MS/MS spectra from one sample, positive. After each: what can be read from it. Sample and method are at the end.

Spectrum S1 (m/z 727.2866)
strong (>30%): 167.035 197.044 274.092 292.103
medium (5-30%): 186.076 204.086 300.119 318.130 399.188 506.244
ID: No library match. Formula candidates: C28H47N4O18+ (score 0.11, explains 100%). RT = 0.8 min

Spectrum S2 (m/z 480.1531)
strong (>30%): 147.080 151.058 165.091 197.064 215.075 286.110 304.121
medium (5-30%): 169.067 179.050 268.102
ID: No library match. Formula: undetermined. Neutral losses: C6H8O6 to 304.121. RT = 1.6 min

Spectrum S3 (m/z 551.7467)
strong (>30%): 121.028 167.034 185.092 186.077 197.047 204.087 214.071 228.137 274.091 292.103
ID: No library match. Formula: undetermined. RT = 1.7 min

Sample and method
Organism: Mus musculus
Instrument: impact
Study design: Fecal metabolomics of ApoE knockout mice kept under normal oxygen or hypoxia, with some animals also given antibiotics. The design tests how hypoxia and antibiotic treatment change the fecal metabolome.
Genotype: ApoE knockout
Material: feces
Study: ApoE-Knockout Mice Hypoxia Antibiotics
Keywords: Fecal, Mouse, Hypoxia
